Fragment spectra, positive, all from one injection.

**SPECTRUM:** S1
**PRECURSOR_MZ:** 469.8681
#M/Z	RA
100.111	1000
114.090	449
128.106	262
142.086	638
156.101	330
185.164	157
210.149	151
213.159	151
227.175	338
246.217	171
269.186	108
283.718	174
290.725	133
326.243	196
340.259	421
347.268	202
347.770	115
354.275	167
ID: By mass alone: 100.111 C6H14N+. Retention 403 s.

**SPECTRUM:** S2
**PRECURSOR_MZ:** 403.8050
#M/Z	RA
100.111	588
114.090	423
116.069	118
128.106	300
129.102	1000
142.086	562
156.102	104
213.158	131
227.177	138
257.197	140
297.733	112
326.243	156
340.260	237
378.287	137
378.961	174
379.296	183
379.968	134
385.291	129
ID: By mass alone: 116.069 C5H10NO2+, 100.111 C6H14N+. Retention 406 s.

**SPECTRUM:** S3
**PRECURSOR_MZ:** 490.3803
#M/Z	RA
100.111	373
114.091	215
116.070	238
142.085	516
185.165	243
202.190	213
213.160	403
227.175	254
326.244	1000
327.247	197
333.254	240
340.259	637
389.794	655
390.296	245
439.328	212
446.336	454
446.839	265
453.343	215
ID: By mass alone: 116.070 C5H10NO2+, 100.111 C6H14N+. Retention 410 s.

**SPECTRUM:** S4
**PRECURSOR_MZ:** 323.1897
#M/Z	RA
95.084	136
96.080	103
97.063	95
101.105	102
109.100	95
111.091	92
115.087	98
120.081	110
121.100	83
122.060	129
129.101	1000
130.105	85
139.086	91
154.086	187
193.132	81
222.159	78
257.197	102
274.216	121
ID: By mass alone: 115.087 C5H11N2O+, 101.105 C5H13N2+. Retention 411 s.

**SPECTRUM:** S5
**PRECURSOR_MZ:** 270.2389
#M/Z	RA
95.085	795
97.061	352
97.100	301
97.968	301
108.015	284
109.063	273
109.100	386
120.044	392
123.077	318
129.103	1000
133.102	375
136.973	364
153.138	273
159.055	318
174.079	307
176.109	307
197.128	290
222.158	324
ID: By mass alone: 97.100 C7H13+. Retention 422 s.

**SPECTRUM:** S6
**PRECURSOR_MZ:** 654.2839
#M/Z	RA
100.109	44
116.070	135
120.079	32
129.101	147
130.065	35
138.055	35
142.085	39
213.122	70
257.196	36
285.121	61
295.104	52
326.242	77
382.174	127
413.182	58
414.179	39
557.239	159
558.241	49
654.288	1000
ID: By mass alone: 116.070 C5H10NO2+. Retention 426 s.

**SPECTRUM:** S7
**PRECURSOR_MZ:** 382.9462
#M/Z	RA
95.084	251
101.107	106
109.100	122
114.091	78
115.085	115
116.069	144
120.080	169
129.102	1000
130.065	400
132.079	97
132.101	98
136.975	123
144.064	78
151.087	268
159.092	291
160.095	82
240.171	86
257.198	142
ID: By mass alone: 116.069 C5H10NO2+, 115.085 C5H11N2O+, 101.107 C5H13N2+. Retention 428 s.

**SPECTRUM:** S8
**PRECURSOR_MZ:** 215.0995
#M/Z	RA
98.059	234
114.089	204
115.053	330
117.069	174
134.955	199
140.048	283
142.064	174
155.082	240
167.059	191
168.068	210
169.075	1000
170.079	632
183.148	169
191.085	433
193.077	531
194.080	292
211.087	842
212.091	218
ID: Neutral losses: CH3NO to 170.079. Retention 436 s.

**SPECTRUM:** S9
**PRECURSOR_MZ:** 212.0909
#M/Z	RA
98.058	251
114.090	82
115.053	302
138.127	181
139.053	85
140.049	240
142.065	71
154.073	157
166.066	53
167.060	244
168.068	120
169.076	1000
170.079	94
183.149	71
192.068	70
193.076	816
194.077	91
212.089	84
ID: Ion formula probably C10H14NO4+. This spectrum alone may not be enough to confirm it. Much of the strong signal is not assigned to this ion. Retention 438 s.

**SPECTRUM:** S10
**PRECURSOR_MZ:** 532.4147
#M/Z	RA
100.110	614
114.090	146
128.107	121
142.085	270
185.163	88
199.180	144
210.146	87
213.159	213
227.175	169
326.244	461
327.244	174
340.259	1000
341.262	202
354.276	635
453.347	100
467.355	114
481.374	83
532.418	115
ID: By mass alone: 100.110 C6H14N+. Retention 464 s.

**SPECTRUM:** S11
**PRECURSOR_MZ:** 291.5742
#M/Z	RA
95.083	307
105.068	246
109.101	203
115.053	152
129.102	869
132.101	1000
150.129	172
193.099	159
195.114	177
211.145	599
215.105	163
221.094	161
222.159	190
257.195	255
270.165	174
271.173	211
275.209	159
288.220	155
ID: Unassigned. Retention 465 s.

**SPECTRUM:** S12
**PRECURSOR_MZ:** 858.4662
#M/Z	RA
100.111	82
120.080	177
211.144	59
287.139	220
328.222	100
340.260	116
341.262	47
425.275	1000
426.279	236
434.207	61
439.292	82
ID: Ion formula probably C46H64N7O9+. This ion alone may not settle the call. Confidence 0.59. Retention 523 s.
Peaks:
- 100.111 C6H14N+
- 120.080 C8H10N+
- 211.144 C11H19N2O2+

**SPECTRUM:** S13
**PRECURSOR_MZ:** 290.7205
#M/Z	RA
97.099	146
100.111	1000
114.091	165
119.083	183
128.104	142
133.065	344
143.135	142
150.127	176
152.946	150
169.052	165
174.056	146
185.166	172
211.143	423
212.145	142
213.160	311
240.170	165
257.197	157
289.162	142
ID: No confident match or formula. Retention 542 s.

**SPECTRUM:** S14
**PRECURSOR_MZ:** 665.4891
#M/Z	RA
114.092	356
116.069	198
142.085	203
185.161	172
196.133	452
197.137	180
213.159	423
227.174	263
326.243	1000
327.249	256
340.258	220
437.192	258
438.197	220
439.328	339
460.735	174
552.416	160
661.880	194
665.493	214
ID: By mass alone: 116.069 C5H10NO2+. Retention 549 s.

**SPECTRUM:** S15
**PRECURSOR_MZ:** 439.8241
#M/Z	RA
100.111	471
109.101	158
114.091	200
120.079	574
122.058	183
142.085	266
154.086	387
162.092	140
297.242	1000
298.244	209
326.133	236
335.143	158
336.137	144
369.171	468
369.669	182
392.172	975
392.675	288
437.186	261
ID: By mass alone: 100.111 C6H14N+. Retention 556 s.

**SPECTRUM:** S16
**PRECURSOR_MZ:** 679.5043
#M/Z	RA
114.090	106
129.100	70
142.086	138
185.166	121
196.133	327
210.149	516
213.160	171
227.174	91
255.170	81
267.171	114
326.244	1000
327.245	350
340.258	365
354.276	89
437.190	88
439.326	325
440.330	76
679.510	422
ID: Formula candidates: C35H71N2O10+, score 0.09. Retention 562 s.

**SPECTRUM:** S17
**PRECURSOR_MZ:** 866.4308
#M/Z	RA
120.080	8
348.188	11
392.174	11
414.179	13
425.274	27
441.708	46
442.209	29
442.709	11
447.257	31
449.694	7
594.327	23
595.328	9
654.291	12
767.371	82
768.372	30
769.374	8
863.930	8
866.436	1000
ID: Ion formula probably C45H61N7NaO9+. This ion alone may not settle the call. Confidence 0.73. Retention 564 s.
Peaks:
- 120.080 C8H10N+

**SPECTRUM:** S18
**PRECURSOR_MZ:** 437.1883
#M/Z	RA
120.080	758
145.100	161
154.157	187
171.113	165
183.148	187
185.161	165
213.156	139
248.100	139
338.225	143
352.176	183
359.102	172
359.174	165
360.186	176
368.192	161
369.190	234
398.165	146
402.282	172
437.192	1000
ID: By mass alone: 154.157 C10H20N+. Retention 590 s.

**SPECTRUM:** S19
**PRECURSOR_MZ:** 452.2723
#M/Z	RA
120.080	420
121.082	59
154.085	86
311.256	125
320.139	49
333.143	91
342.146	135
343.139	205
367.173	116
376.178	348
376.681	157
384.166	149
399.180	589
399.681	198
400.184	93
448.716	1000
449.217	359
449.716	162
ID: Ion formula probably C21H43NO7P+. This scan alone may not settle the call. Much of the strong signal is not assigned to this ion. Retention 596 s.

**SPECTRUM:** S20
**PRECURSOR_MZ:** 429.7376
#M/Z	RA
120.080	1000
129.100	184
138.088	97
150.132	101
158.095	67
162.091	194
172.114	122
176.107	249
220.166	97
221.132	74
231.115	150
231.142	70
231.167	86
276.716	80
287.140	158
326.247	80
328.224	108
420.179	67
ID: No confident match or formula. Retention 601 s.

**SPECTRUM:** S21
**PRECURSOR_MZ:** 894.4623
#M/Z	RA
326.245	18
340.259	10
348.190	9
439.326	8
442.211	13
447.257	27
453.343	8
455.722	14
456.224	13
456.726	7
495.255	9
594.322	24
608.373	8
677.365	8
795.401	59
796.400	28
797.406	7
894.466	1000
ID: Ion C47H65N7NaO9+, likely [M+Na]+ of C47H65N7O9; structure open. Confidence 0.73. Retention 622 s.

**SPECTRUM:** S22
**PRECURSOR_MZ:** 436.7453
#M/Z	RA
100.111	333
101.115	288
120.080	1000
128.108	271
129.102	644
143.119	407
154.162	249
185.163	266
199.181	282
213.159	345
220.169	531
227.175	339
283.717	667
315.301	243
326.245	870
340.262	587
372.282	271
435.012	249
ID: By mass alone: 143.119 C7H15N2O+, 128.108 C7H14NO+, 100.111 C6H14N+. Retention 625 s.

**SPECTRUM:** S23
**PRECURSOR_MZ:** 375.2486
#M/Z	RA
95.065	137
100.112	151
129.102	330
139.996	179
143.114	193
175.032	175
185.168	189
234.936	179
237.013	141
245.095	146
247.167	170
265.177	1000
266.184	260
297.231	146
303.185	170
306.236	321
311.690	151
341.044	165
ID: By mass alone: 100.112 C6H14N+. Retention 634 s.

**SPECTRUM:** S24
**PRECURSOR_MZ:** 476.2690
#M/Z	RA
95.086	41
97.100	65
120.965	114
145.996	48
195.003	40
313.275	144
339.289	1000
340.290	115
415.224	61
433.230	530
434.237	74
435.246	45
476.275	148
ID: Ion formula probably C21H44NNaO7P+. Class: Glycerophospholipids. Confidence 0.70. Retention 640 s.
Peaks:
- 95.086 C7H11+
- 97.100 C7H13+
- 145.996 C2H6NNaO3P+
- 313.275 C19H37O3+
- 339.289 C19H40NaO3+
- 415.224 C19H37NaO6P+
- 433.230 C19H39NaO7P+
- 476.275 C21H44NNaO7P+ precursor

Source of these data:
Organism or sample type: Photorhabdus or Xenorhabdus
Instrument: impact
Study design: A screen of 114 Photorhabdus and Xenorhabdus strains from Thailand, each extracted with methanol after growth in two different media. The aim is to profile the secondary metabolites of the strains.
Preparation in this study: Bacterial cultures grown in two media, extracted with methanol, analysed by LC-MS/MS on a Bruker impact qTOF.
Material: bacterial culture extract
Method: Bruker impact qTOF LC-MS/MS
Extract: methanol
Project: PhotoXeno Thai screen
Tags: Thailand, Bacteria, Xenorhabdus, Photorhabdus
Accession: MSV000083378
